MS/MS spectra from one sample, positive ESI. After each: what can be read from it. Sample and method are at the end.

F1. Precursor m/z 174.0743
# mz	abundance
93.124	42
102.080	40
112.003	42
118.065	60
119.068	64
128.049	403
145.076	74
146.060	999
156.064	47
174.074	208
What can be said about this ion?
C10H9N2O+; most likely C10H8N2O as [M+H]+. No structure assigned. What was isolated is the M+1 isotope of that ion. Eluted at 175 s.

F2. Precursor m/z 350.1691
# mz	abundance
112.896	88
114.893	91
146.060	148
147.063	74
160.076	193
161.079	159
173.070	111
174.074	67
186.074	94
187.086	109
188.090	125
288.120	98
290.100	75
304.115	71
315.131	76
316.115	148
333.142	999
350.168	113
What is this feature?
Best ion formula, uncertain: C20H21N4O2+. What was isolated is the M+1 isotope of that ion. Eluted at 175 s.

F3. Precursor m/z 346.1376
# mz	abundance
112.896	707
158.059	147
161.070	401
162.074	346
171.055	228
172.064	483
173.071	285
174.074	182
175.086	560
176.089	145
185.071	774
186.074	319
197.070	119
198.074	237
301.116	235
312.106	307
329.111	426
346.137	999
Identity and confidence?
The ion is C20H17N4O2+. What was isolated is the M+1 isotope of that ion. Eluted at 175 s.

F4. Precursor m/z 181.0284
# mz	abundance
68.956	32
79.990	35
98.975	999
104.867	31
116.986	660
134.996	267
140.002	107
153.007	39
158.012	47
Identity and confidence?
Likely calcium adduct ion: CaC6H9N2O2+. Eluted at 180 s.

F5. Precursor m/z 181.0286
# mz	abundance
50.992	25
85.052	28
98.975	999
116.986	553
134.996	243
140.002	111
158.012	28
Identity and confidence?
Likely calcium adduct ion: CaC6H9N2O2+. Eluted at 185 s.

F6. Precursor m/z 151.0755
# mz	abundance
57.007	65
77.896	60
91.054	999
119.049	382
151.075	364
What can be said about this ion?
C9H11O2+; most likely C9H10O2 as [M+H]+. No structure assigned. Eluted at 185 s.
Ranked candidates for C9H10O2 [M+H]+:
- 2-Methoxy-4-vinylphenol, C=Cc1ccc(O)c(OC)c1: 41%
- methyl 6-methylidenecyclohexa-2,4-diene-1-carboxylate, C=C1C=CC=CC1C(=O)OC: 6%
- none of these: 53%
Peak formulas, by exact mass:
- 151.075 C9H11O2+ (precursor)
- 119.049 C8H7O+ loss of CH4O
- 91.054 C7H7+ loss of C2H4O2

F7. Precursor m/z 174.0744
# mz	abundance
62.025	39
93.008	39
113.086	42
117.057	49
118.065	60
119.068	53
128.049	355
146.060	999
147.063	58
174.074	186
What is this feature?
C10H9N2O+; most likely C10H8N2O as [M+H]+. No structure assigned. What was isolated is the M+1 isotope of that ion. Eluted at 186 s.

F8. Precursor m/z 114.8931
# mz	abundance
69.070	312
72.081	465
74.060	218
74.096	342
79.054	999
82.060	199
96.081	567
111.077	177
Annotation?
No confident match or formula. Eluted at 187 s.

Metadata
MS platform: Thermo Fusion
This injection: material: metabolite standards; run type: standard; method: positive ion mode
Project: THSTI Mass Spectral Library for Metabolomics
Keywords: metabolomics, standards
